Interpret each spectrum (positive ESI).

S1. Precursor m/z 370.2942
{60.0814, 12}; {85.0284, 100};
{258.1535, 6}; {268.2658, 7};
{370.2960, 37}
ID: Ion C21H40NO4+, likely [M]+ of C21H40NO4; structure open. Class: Fatty Acyls. Confidence 0.79. Elutes at 337 s.
Annotated peaks: m/z 370.2960 C21H40NO4+ (precursor); m/z 85.0284 C4H5O2+; m/z 60.0814 C3H10N+

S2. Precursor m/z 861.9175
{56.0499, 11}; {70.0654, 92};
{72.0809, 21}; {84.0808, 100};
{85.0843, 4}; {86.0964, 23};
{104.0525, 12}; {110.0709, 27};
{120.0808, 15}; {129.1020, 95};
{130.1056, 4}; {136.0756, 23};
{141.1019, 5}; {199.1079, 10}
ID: By mass alone: 136.0756 C8H10NO+, 129.1020 C6H13N2O+, 120.0808 C8H10N+, 110.0709 C5H8N3+, 86.0964 C5H12N+, 84.0808 C5H10N+, 72.0809 C4H10N+, 70.0654 C4H8N+, 56.0499 C3H6N+. Commonly read as 136.0756 (tyrosine immonium), 120.0808 (phenylalanine immonium), 110.0709 (histidine immonium), though other structures fit. Elutes at 251 s.

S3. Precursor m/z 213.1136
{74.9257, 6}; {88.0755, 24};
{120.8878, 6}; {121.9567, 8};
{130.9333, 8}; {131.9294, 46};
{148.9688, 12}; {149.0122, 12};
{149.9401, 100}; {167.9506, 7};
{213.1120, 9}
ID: Likely inorganic or metal-containing ion. Confidence 0.80. Elutes at 367 s.

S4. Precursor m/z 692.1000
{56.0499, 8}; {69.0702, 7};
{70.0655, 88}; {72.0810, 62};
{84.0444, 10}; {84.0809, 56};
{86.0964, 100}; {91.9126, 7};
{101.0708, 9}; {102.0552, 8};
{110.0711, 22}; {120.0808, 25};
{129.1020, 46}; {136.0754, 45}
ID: By mass alone: 136.0754 C8H10NO+, 129.1020 C6H13N2O+, 120.0808 C8H10N+, 110.0711 C5H8N3+, 102.0552 C4H8NO2+, 101.0708 C4H9N2O+, 86.0964 C5H12N+, 84.0809 C5H10N+, 84.0444 C4H6NO+, 72.0810 C4H10N+, 70.0655 C4H8N+, 69.0702 C5H9+, 56.0499 C3H6N+. Commonly read as 136.0754 (tyrosine immonium), 120.0808 (phenylalanine immonium), 110.0711 (histidine immonium), though other structures fit. Elutes at 258 s.

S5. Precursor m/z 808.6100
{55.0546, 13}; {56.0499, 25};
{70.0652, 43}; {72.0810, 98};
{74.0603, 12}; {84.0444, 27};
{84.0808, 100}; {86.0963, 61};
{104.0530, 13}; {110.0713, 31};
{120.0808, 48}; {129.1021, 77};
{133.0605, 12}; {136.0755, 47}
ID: By mass alone: 136.0755 C8H10NO+, 129.1021 C6H13N2O+, 120.0808 C8H10N+, 110.0713 C5H8N3+, 86.0963 C5H12N+, 84.0808 C5H10N+, 84.0444 C4H6NO+, 74.0603 C3H8NO+, 72.0810 C4H10N+, 70.0652 C4H8N+, 56.0499 C3H6N+, 55.0546 C4H7+. Commonly read as 136.0755 (tyrosine immonium), 120.0808 (phenylalanine immonium), 110.0713 (histidine immonium), though other structures fit. Elutes at 252 s.

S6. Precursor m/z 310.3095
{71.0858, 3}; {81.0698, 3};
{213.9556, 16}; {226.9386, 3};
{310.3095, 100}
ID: Ion formula probably C20H40NO+. Elutes at 406 s.

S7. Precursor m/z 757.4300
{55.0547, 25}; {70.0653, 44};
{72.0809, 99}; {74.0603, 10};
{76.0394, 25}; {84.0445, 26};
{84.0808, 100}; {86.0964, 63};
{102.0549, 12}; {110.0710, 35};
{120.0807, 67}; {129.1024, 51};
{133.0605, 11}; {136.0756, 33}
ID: By mass alone: 136.0756 C8H10NO+, 129.1024 C6H13N2O+, 120.0807 C8H10N+, 110.0710 C5H8N3+, 102.0549 C4H8NO2+, 86.0964 C5H12N+, 84.0808 C5H10N+, 84.0445 C4H6NO+, 76.0394 C2H6NO2+, 74.0603 C3H8NO+, 72.0809 C4H10N+, 70.0653 C4H8N+, 55.0547 C4H7+. Commonly read as 136.0756 (tyrosine immonium), 120.0807 (phenylalanine immonium), 110.0710 (histidine immonium), though other structures fit. Elutes at 253 s.

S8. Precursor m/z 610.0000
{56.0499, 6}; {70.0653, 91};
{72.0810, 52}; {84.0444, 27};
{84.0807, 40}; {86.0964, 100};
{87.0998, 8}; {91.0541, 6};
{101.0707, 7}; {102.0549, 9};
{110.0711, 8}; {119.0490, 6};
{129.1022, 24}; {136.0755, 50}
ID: By mass alone: 136.0755 C8H10NO+, 129.1022 C6H13N2O+, 110.0711 C5H8N3+, 102.0549 C4H8NO2+, 101.0707 C4H9N2O+, 91.0541 C7H7+, 86.0964 C5H12N+, 84.0807 C5H10N+, 84.0444 C4H6NO+, 72.0810 C4H10N+, 70.0653 C4H8N+, 56.0499 C3H6N+. Commonly read as 136.0755 (tyrosine immonium), 86.0964 (leucine or isoleucine immonium), 84.0807 (lysine or pipecolate immonium), though other structures fit. Elutes at 257 s.

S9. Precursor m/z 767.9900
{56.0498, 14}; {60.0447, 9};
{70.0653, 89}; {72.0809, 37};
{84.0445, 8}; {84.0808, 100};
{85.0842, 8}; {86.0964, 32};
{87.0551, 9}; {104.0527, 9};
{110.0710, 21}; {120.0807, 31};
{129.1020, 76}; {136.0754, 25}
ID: By mass alone: 136.0754 C8H10NO+, 129.1020 C6H13N2O+, 120.0807 C8H10N+, 110.0710 C5H8N3+, 87.0551 C3H7N2O+, 86.0964 C5H12N+, 84.0808 C5H10N+, 84.0445 C4H6NO+, 72.0809 C4H10N+, 70.0653 C4H8N+, 60.0447 C2H6NO+, 56.0498 C3H6N+. Commonly read as 136.0754 (tyrosine immonium), 120.0807 (phenylalanine immonium), 110.0710 (histidine immonium), though other structures fit. Elutes at 253 s.

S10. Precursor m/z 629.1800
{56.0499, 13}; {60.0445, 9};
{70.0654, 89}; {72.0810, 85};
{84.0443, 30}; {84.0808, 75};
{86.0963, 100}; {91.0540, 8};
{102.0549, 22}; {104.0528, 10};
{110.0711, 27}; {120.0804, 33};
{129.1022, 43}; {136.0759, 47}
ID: By mass alone: 136.0759 C8H10NO+, 129.1022 C6H13N2O+, 120.0804 C8H10N+, 110.0711 C5H8N3+, 102.0549 C4H8NO2+, 91.0540 C7H7+, 86.0963 C5H12N+, 84.0808 C5H10N+, 84.0443 C4H6NO+, 72.0810 C4H10N+, 70.0654 C4H8N+, 60.0445 C2H6NO+, 56.0499 C3H6N+. Commonly read as 136.0759 (tyrosine immonium), 120.0804 (phenylalanine immonium), 110.0711 (histidine immonium), though other structures fit. Elutes at 257 s.

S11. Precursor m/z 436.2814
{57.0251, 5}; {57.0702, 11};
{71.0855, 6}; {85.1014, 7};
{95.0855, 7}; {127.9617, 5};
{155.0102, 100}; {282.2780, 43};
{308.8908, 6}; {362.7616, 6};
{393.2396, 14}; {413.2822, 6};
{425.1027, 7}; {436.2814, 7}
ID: Likely the lipid LPE 16:0 (C21H44NO7P, [M+H-H2O]+). Confidence 0.71. Elutes at 369 s.
Annotated peaks: m/z 436.2814 C21H43NO6P+ (precursor); m/z 393.2396 C19H38O6P+ loss of C2H5N; m/z 282.2780 C18H36NO+; m/z 155.0102 C3H8O5P+; m/z 95.0855 C7H11+; m/z 85.1014 C6H13+; m/z 71.0855 C5H11+; m/z 57.0702 C4H9+

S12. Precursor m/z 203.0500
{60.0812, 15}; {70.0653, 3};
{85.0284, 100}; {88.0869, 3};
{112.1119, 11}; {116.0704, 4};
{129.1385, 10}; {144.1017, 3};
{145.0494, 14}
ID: By mass alone: 85.0284 C4H5O2+, 60.0812 C3H10N+. Commonly read as 85.0284 (the acylcarnitine marker), though other structures fit. Elutes at 21 s.

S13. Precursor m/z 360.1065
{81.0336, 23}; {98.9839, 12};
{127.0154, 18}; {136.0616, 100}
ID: Tentatively CCOP(=O)(O)OCC1OC(n2cnc3c(N)ncnc32)CC1O or a related isomer (C12H18N5O6P, [M+H]+). Class: Purine nucleotides. Confidence 0.51. Elutes at 26 s.
Annotated peaks: m/z 136.0616 C5H6N5+; m/z 127.0154 C2H8O4P+; m/z 98.9839 H4O4P+; m/z 81.0336 C5H5O+
Ranked candidates for C12H18N5O6P [M+H]+: 23% CCOP(=O)(O)OCC1OC(n2cnc3c(N)ncnc32)CC1O; 15% CCOP(=O)(O)OC1CC(n2cnc3c(N)ncnc32)OC1CO; 62% none of these

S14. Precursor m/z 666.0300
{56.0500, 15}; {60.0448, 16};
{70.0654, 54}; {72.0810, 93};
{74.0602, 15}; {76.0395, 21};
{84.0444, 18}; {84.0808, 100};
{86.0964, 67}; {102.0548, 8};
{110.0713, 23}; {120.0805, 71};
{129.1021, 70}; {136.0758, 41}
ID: By mass alone: 136.0758 C8H10NO+, 129.1021 C6H13N2O+, 120.0805 C8H10N+, 110.0713 C5H8N3+, 102.0548 C4H8NO2+, 86.0964 C5H12N+, 84.0808 C5H10N+, 84.0444 C4H6NO+, 76.0395 C2H6NO2+, 74.0602 C3H8NO+, 72.0810 C4H10N+, 70.0654 C4H8N+, 60.0448 C2H6NO+, 56.0500 C3H6N+. Commonly read as 136.0758 (tyrosine immonium), 120.0805 (phenylalanine immonium), 110.0713 (histidine immonium), though other structures fit. Elutes at 252 s.

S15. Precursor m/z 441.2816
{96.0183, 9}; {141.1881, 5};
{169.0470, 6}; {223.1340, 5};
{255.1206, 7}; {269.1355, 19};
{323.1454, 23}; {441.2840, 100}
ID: Tentative formulas, best first: C22H42NaO7+, score 0.12. Elutes at 275 s.

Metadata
Sample origin: Mus musculus
Mass spectrometer: Q Exactive
Run details: material: uterine cervix; sex: female; extract: methanol-water (1:1); method: C18 reverse phase, positive ESI, Q Exactive
Project: ABX 3D Mouse Plates 17-21
Keywords: Antibiotics, mouse models
Repository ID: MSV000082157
